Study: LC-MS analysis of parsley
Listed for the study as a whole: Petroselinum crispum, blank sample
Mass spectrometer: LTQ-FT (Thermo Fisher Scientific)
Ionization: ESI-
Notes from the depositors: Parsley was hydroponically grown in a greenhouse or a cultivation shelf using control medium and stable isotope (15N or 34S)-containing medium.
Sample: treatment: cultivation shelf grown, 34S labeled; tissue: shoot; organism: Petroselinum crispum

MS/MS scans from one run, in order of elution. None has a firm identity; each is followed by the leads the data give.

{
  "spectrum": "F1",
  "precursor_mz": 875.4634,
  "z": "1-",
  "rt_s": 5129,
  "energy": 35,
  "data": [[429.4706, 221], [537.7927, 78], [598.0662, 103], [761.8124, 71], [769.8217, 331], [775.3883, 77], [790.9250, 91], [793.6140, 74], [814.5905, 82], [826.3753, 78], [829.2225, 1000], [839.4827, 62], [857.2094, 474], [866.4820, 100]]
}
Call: Ion formula probably C43H71O18-. Some main peaks are unassigned, so the spectrum may be mixed.

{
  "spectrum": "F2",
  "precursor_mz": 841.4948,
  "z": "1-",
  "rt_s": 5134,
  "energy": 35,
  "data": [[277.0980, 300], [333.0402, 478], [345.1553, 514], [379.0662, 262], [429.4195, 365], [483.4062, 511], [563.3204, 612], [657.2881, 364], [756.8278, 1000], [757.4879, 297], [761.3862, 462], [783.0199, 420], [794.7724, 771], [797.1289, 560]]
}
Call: Ion formula probably C44H73O15-. Some main peaks are unassigned, so the spectrum may be mixed.

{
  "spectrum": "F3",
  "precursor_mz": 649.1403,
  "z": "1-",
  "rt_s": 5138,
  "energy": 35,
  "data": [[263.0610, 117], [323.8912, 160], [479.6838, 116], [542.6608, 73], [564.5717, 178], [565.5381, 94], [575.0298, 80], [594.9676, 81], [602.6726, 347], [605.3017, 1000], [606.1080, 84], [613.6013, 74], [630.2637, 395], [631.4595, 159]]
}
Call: Ion formula probably C29H29O17-. Some main peaks are unassigned, so the spectrum may be mixed.

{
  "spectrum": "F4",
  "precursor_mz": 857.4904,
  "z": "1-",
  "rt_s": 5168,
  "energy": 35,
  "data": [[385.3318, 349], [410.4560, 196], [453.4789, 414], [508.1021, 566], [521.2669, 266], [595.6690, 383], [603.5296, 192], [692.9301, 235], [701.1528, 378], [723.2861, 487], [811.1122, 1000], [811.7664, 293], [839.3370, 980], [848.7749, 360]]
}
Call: Ion formula probably C44H73O16-. Some main peaks are unassigned, so the spectrum may be mixed.

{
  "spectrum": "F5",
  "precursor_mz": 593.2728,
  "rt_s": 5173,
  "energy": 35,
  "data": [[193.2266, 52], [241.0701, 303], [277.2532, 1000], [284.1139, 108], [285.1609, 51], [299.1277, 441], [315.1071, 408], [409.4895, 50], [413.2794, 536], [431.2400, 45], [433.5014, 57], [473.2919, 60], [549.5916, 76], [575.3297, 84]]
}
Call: No formula scored well. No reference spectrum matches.

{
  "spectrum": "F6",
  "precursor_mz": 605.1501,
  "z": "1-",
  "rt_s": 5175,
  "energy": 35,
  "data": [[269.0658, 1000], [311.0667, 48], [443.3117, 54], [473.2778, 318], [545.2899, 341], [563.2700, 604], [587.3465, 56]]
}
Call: Ion formula probably C28H29O15-. Some main peaks are unassigned, so the spectrum may be mixed.

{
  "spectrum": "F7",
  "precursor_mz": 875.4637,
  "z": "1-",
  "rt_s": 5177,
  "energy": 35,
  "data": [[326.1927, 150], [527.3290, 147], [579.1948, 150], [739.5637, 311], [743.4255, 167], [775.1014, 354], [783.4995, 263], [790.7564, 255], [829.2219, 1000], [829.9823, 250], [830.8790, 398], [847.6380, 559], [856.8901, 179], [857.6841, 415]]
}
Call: Ion formula probably C43H71O18-. Some main peaks are unassigned, so the spectrum may be mixed.

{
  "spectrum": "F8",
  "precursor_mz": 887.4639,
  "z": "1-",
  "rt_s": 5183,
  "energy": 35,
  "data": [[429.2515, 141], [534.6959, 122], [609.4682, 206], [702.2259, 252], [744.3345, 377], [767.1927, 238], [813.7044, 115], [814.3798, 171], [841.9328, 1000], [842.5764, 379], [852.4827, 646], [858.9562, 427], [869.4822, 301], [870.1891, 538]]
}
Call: Ion formula probably C44H71O18-. Some main peaks are unassigned, so the spectrum may be mixed.

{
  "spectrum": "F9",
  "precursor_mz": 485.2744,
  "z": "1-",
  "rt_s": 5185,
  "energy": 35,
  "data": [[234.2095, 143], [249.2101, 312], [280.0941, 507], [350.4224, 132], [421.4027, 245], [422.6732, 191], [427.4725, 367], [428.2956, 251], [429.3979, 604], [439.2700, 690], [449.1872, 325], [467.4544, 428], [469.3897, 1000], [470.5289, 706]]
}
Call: Ion formula probably C25H41O9-. Some main peaks are unassigned, so the spectrum may be mixed.

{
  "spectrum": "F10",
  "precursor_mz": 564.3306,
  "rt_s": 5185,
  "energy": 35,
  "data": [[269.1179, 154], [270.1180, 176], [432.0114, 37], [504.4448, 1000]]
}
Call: Ion formula probably C27H51NO9P-. Some main peaks are unassigned, so the spectrum may be mixed.

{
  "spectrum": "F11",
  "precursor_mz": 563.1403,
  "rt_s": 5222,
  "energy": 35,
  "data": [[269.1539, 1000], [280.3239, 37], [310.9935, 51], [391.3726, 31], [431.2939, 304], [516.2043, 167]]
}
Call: Ion formula probably C26H27O14-. This scan alone may not settle the call. The spectrum may be mixed.
Annotated peaks: 269.1539 = C18H21O2-
Chance of each structure for C26H28O14 [M-H]-: Apiin, O=c1cc(-c2ccc(O)cc2)oc2cc(OC3OC(CO)C(O)C(O)C3OC3OCC(O)(CO)C3O)cc(O)c12, p=0.14 | O=c1cc(-c2ccc(O)cc2)oc2cc(OC3OC(CO)C(OC4OCC(O)(CO)C4O)C(O)C3O)cc(O)c12, p=0.03 | O=c1cc(OC2OC(CO)C(O)C(O)C2OC2OCC(O)(CO)C2O)cc2oc(-c3ccc(O)cc3)cc(O)c1-2, p=0.03 | O=c1cc(-c2ccc(OC3OC(CO)C(OC4OC(CO)C(O)C4O)C(O)C3O)cc2)oc2cc(O)cc(O)c12, p=0.03 | not listed, p=0.77

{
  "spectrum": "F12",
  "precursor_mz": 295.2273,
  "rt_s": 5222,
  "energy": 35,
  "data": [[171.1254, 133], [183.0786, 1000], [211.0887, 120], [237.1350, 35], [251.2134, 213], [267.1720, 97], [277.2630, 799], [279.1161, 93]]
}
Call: Ion formula probably C18H31O3-. This scan alone may not settle the call. Some main peaks are unassigned, so the spectrum may be mixed.

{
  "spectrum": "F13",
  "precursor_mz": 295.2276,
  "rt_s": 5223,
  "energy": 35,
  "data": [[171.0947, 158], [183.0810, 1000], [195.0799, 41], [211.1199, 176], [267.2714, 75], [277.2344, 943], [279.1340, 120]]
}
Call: Ion formula probably C18H31O3-. Some main peaks are unassigned, so the spectrum may be mixed.

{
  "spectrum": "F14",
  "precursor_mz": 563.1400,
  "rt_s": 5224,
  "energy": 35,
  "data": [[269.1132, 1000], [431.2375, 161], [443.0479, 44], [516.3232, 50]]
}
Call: Ion formula probably C26H27O14-. This scan alone may not settle the call. Some main peaks are unassigned, so the spectrum may be mixed. The spectrum may be mixed.

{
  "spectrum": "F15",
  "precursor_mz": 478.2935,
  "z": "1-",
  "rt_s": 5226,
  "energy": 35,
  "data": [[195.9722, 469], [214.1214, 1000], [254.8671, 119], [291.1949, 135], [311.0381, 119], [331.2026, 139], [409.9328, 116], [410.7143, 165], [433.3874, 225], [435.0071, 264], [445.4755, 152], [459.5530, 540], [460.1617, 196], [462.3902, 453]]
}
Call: A weak lead: LPE 18:1, C23H46NO7P, [M-H]-. Some main peaks are unassigned, so the spectrum may be mixed.

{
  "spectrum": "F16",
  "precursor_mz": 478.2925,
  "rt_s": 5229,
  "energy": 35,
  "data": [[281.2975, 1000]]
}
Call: Candidate ion formulas, none certain: C25H40N3O6- (61% of fragment height). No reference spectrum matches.

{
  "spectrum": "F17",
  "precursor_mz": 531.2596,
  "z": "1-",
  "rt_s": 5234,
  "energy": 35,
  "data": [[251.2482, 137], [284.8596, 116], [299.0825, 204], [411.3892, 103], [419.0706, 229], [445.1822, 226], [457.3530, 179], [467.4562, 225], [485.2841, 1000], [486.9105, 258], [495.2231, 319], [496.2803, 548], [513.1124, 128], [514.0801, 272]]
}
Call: Ion formula probably C29H39O9-. Some main peaks are unassigned, so the spectrum may be mixed.

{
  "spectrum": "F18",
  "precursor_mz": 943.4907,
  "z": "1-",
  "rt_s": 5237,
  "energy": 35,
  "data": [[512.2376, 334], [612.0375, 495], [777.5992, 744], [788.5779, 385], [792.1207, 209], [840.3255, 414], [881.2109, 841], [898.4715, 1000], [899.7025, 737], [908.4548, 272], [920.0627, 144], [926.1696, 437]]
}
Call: Losses from the precursor: H2O + NH3 to 908.4548, CH3NO to 898.4715. No formula scored well. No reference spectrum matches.

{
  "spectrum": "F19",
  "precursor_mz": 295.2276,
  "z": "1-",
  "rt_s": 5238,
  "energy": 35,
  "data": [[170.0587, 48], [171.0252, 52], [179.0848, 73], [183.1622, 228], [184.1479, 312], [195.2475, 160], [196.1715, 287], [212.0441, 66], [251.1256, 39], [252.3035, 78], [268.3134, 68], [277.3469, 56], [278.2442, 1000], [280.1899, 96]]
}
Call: Ion formula probably C18H31O3-. Some main peaks are unassigned, so the spectrum may be mixed.

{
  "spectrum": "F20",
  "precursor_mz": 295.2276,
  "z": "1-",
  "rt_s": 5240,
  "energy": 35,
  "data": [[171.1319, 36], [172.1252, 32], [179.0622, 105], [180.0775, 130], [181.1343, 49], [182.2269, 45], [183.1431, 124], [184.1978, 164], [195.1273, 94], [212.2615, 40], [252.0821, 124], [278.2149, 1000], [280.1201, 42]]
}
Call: Ion formula probably C18H31O3-. Some main peaks are unassigned, so the spectrum may be mixed.

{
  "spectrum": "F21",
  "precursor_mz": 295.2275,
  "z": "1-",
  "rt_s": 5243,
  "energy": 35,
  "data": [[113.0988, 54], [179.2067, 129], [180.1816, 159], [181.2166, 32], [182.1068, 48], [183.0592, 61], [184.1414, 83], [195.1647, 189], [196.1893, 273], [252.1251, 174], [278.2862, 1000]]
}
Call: Ion formula probably C18H31O3-. Some main peaks are unassigned, so the spectrum may be mixed.

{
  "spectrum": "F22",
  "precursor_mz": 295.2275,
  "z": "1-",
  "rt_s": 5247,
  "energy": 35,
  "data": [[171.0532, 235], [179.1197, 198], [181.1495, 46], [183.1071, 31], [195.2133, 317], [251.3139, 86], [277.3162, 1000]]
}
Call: Ion formula probably C18H31O3-. Some main peaks are unassigned, so the spectrum may be mixed.

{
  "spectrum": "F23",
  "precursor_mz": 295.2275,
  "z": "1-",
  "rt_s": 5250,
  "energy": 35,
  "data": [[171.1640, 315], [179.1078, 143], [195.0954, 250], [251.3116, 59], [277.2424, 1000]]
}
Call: Ion formula probably C18H31O3-. Some main peaks are unassigned, so the spectrum may be mixed.

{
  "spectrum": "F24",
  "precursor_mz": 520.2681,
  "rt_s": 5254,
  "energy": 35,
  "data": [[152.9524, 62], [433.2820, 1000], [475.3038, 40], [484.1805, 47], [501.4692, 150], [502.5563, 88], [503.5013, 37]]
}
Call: Candidate ion formulas, none certain: C24H43NO9P- (32% of fragment height). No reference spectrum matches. The spectrum may be mixed.

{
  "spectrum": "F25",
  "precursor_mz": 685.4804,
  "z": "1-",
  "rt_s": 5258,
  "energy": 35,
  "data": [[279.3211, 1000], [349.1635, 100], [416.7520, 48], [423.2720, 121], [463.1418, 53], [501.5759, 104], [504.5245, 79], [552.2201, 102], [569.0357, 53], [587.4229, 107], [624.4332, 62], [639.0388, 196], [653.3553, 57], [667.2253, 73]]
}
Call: Ion formula probably C38H70O8P-. Some main peaks are unassigned, so the spectrum may be mixed.

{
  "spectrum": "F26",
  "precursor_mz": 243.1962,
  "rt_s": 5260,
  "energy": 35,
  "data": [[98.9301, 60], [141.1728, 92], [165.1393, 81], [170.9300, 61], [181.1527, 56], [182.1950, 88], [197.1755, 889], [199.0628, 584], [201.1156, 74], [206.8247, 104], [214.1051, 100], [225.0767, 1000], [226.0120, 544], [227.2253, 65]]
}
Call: Ion formula probably C14H27O3-. Some main peaks are unassigned, so the spectrum may be mixed.

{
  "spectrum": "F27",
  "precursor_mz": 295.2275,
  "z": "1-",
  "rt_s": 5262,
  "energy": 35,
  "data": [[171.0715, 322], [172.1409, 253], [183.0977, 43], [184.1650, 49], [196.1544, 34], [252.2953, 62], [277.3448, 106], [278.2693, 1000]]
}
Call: Ion formula probably C18H31O3-. This scan alone may not settle the call. Some main peaks are unassigned, so the spectrum may be mixed.

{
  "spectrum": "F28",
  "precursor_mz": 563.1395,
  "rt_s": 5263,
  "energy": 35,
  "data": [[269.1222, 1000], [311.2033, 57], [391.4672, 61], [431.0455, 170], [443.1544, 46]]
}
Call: Candidate ion formulas, none certain: C18H33N2O14P2- (57% of fragment height). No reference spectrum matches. The spectrum may be mixed.

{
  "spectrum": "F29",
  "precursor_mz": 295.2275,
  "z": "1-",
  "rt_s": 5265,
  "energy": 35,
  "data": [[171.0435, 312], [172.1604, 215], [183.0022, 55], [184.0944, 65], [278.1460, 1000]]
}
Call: Ion formula probably C18H31O3-. Some main peaks are unassigned, so the spectrum may be mixed.
